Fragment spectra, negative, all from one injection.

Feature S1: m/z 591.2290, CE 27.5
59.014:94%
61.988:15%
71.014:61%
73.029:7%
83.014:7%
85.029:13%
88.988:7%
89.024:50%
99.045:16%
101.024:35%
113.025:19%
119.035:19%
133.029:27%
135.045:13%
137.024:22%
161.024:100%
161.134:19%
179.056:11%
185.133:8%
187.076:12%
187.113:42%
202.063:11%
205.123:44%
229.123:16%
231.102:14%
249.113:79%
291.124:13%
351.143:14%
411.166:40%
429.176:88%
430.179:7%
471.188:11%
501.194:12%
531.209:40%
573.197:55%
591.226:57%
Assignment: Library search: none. Tentative formulas, best first: C31H35N4O6S- 0.16. Precursor loses C2H4O2 to 531.209, C6H10O5 to 429.176, C6H12O6 to 411.166. By mass alone: 161.134 C12H17-, 113.025 C5H5O3-, 101.024 C4H5O3-, 99.045 C5H7O2-, 89.024 C3H5O3-, 85.029 C4H5O2-, 83.014 C4H3O2-, 73.029 C3H5O2-, 71.014 C3H3O2-, 59.014 C2H3O2-.

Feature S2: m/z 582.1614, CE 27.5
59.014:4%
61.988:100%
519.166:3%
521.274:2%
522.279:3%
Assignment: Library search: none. Tentative formulas, best first: C29H28NO12- 0.75.

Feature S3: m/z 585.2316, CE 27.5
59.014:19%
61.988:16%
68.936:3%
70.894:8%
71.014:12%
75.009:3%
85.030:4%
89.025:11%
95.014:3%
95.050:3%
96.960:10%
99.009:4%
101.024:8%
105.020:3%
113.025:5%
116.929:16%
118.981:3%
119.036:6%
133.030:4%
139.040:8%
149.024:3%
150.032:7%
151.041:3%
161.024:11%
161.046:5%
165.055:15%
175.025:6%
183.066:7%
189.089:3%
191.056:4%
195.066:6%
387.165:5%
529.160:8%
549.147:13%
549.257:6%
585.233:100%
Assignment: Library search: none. No confident formula. Precursor loses HCl to 549.257. By mass alone: 139.040 C7H7O3-, 119.036 C4H7O4-, 113.025 C5H5O3-, 105.020 C3H5O4-, 101.024 C4H5O3-, 99.009 C4H3O3-, 95.050 C6H7O-, 95.014 C5H3O2-, 89.025 C3H5O3-, 85.030 C4H5O2-, 75.009 C2H3O3-, 71.014 C3H3O2-, 59.014 C2H3O2-.

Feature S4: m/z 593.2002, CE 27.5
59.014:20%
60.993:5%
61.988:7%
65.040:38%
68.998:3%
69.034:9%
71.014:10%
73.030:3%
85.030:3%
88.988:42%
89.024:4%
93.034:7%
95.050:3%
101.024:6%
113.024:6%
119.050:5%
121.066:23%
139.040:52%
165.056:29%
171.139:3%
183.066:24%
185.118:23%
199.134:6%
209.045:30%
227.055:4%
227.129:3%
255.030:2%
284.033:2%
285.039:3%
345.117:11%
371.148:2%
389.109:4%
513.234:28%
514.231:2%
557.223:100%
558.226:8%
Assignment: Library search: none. No confident formula. Precursor loses HPO3 to 513.234. By mass alone: 139.040 C7H7O3-, 121.066 C8H9O-, 119.050 C8H7O-, 113.024 C5H5O3-, 101.024 C4H5O3-, 93.034 C6H5O-, 71.014 C3H3O2-, 69.034 C4H5O-, 65.040 C5H5-, 59.014 C2H3O2-.

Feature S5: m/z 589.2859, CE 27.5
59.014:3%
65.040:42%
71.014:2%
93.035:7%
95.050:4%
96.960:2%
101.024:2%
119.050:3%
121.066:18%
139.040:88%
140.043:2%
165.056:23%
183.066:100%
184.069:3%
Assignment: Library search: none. No confident formula. By mass alone: 139.040 C7H7O3-, 121.066 C8H9O-, 93.035 C6H5O-, 65.040 C5H5-.

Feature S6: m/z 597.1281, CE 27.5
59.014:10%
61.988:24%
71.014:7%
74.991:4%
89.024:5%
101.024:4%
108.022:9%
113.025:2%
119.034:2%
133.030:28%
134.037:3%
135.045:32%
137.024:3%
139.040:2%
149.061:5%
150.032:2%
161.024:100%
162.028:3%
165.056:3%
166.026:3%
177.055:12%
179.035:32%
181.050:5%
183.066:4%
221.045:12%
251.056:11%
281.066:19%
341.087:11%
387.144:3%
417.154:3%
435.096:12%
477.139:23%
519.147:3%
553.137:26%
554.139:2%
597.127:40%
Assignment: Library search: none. No confident formula. By mass alone: 89.024 C3H5O3-, 71.014 C3H3O2-, 59.014 C2H3O2-.

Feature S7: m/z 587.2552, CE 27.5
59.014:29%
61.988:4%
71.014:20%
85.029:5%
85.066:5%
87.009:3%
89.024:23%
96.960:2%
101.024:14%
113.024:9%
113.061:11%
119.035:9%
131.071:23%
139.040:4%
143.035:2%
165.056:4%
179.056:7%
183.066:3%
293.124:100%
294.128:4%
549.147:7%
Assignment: Possibly a dimer of the ion at 293.124. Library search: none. No confident formula. By mass alone: 131.071 C6H11O3-, 119.035 C4H7O4-, 113.061 C6H9O2-, 113.024 C5H5O3-, 101.024 C4H5O3-, 89.024 C3H5O3-, 71.014 C3H3O2-, 59.014 C2H3O2-.

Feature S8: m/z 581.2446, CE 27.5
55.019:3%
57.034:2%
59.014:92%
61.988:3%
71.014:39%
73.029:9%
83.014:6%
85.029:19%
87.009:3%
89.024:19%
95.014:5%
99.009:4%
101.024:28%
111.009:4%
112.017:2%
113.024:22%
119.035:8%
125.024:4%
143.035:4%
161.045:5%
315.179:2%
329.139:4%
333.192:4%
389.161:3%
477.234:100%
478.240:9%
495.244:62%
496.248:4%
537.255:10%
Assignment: Likely formula C25H42O15 ([M-H]-, ion C25H41O15-).
Peak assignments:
- m/z 59.014 C2H3O2-
- m/z 71.014 C3H3O2-
- m/z 73.029 C3H5O2-
- m/z 83.014 C4H3O2-
- m/z 85.029 C4H5O2-
- m/z 89.024 C3H5O3-
- m/z 95.014 C5H3O2-
- m/z 99.009 C4H3O3-
- m/z 101.024 C4H5O3-
- m/z 111.009 C5H3O3-
- m/z 113.024 C5H5O3-
- m/z 119.035 C4H7O4-
- m/z 125.024 C6H5O3-
- m/z 161.045 C6H9O5-
- m/z 333.192 C16H29O7-
- m/z 537.255 C24H41O13- loss of CO2

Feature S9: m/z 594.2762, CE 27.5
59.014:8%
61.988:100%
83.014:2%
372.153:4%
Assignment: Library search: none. Tentative formulas, best first: C26H44NO14- 0.82. By mass alone: 59.014 C2H3O2-.

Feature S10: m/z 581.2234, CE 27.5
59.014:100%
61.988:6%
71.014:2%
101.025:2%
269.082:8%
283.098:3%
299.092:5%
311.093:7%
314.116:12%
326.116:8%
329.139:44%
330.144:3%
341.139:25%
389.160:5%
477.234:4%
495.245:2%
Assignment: Ion formula probably C28H37O13-.
Peak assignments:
- m/z 59.014 C2H3O2-
- m/z 269.082 C16H13O4-
- m/z 311.093 C18H15O5-
- m/z 329.139 C19H21O5-
- m/z 341.139 C20H21O5-

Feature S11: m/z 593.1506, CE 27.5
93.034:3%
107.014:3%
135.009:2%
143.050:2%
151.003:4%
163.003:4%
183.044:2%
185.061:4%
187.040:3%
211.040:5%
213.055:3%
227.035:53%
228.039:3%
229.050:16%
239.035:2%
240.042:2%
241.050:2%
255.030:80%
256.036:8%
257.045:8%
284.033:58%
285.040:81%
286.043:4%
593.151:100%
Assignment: [M-H]- of C27H30O15; a weak lead is kaempferol-3-O-rutinoside, CC1OC(OCC2OC(Oc3c(-c4ccc(O)cc4)oc4cc(O)cc(O)c4c3=O)C(O)C(O)C2O)C(O)C(O)C1O or something close to it. Class: Flavonoids.
Chance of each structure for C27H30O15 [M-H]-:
- 67% kaempferol-3-O-rutinoside, CC1OC(OCC2OC(Oc3c(-c4ccc(O)cc4)oc4cc(O)cc(O)c4c3=O)C(O)C(O)C2O)C(O)C(O)C1O
- 3% Kaempferol-3-O-glucoside-3''-rhamnoside, CC1OC(OC2C(O)C(CO)OC(Oc3c(-c4ccc(O)cc4)oc4cc(O)cc(O)c4c3=O)C2O)C(O)C(O)C1O
- 3% Kaempferol-7-O-neohesperidoside, CC1OC(OC2C(Oc3c(-c4ccc(O)cc4)oc4cc(O)cc(O)c4c3=O)OC(CO)C(O)C2O)C(O)C(O)C1O
- 27% other
Peak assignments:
- m/z 185.061 C12H9O2-
- m/z 187.040 C11H7O3-
- m/z 211.040 C13H7O3-
- m/z 227.035 C13H7O4-
- m/z 229.050 C13H9O4-
- m/z 257.045 C14H9O5-
- m/z 284.033 C15H8O6-•
- m/z 285.040 C15H9O6-
- m/z 593.151 precursor

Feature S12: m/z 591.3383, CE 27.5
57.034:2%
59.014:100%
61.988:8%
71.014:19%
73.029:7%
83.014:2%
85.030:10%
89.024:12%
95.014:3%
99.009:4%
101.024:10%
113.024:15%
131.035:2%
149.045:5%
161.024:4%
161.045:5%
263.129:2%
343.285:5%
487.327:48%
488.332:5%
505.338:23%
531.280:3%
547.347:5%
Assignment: Likely formula C29H52O12 ([M-H]-, ion C29H51O12-).
Peak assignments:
- m/z 59.014 C2H3O2-
- m/z 71.014 C3H3O2-
- m/z 73.029 C3H5O2-
- m/z 85.030 C4H5O2-
- m/z 89.024 C3H5O3-
- m/z 99.009 C4H3O3-
- m/z 101.024 C4H5O3-
- m/z 113.024 C5H5O3-
- m/z 149.045 C5H9O5-
- m/z 161.045 C6H9O5-
- m/z 343.285 C20H39O4-
- m/z 487.327 C26H47O8-
- m/z 505.338 C26H49O9- loss of C3H2O3

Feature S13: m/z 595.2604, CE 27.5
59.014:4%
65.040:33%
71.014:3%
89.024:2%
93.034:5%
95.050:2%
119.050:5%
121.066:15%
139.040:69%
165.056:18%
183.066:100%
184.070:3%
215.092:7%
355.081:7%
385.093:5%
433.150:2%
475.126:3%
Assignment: Ion formula probably C26H43O15-.
Peak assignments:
- m/z 65.040 C5H5-
- m/z 93.034 C6H5O-
- m/z 119.050 C8H7O-
- m/z 121.066 C8H9O-
- m/z 139.040 C7H7O3-
- m/z 165.056 C9H9O3-
- m/z 183.066 C9H11O4-
- m/z 215.092 C10H15O5-

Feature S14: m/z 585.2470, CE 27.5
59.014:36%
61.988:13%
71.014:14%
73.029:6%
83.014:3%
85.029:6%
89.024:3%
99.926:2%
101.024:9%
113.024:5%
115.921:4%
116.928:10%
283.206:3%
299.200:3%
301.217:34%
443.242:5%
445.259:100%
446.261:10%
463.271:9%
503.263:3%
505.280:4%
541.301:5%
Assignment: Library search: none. No confident formula. By mass alone: 101.024 C4H5O3-, 85.029 C4H5O2-, 73.029 C3H5O2-, 71.014 C3H3O2-, 59.014 C2H3O2-.

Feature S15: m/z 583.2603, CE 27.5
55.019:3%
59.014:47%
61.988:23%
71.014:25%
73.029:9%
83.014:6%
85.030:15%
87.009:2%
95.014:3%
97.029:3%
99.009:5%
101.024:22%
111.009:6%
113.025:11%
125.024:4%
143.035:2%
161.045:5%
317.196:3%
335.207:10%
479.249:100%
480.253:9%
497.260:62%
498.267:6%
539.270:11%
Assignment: Ion formula probably C25H43O15-.
Peak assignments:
- m/z 59.014 C2H3O2-
- m/z 71.014 C3H3O2-
- m/z 73.029 C3H5O2-
- m/z 83.014 C4H3O2-
- m/z 85.030 C4H5O2-
- m/z 99.009 C4H3O3-
- m/z 101.024 C4H5O3-
- m/z 111.009 C5H3O3-
- m/z 113.025 C5H5O3-
- m/z 161.045 C6H9O5-
- m/z 479.249 C22H39O11-
- m/z 497.260 C22H41O12- loss of C3H2O3
- m/z 539.270 C24H43O13- loss of CO2

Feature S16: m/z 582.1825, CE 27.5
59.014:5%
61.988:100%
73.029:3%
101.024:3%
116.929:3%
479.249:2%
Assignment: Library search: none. Tentative formulas, best first: C26H32NO14- 0.88. By mass alone: 59.014 C2H3O2-.

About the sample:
Source given for the study: Forsythia viridissima
Acquired on: Q Exactive
Study: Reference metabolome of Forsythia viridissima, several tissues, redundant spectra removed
